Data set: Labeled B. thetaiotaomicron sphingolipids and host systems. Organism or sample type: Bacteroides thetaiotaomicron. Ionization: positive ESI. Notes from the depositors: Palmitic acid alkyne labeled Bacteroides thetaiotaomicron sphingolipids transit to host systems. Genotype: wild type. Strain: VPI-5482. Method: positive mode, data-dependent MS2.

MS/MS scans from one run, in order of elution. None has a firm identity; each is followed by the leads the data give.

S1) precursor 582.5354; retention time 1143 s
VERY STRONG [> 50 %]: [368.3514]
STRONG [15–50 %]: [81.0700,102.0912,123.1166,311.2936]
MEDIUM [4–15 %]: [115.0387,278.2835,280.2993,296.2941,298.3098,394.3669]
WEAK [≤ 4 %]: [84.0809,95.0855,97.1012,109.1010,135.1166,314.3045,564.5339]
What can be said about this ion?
Fragments with one fitting formula: 123.1166 C9H15+, 115.0387 C5H7O3+, 102.0912 C5H12NO+, 81.0700 C6H9+.

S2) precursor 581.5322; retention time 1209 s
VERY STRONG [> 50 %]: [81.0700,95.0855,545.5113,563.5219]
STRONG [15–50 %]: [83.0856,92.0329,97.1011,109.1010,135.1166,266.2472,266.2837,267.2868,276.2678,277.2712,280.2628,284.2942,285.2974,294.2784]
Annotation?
Tentative formulas, best first: C37H73O2S+ (55% of fragment height). Neutral losses: H2O to 563.5219, 2 H2O to 545.5113. Fragments with one fitting formula: 135.1166 C10H15+, 109.1010 C8H13+, 97.1011 C7H13+, 95.0855 C7H11+, 83.0856 C6H11+, 81.0700 C6H9+.

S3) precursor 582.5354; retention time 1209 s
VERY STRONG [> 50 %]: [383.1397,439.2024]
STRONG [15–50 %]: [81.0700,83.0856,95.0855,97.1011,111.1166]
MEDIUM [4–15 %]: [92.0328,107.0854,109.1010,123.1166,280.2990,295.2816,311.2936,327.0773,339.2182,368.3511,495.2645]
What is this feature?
Fragments with one fitting formula: 123.1166 C9H15+, 111.1166 C8H15+, 109.1010 C8H13+, 107.0854 C8H11+, 97.1011 C7H13+, 95.0855 C7H11+, 83.0856 C6H11+, 81.0700 C6H9+.

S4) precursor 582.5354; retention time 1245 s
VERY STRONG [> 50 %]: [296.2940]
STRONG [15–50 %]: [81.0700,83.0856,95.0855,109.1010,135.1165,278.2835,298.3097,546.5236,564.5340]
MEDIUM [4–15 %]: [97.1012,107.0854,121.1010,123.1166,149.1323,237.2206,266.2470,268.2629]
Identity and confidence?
Fragments with one fitting formula: 149.1323 C11H17+, 135.1165 C10H15+, 123.1166 C9H15+, 121.1010 C9H13+, 109.1010 C8H13+, 107.0854 C8H11+, 97.1012 C7H13+, 95.0855 C7H11+, 83.0856 C6H11+, 81.0700 C6H9+.

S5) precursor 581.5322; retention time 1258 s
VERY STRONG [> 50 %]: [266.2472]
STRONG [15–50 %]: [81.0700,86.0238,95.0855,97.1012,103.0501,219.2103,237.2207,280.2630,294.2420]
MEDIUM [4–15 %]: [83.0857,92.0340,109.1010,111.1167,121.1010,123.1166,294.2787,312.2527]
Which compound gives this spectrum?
Fragments with one fitting formula: 123.1166 C9H15+, 121.1010 C9H13+, 111.1167 C8H15+, 109.1010 C8H13+, 103.0501 C3H7N2O2+, 97.1012 C7H13+, 95.0855 C7H11+, 86.0238 C3H4NO2+, 83.0857 C6H11+, 81.0700 C6H9+.
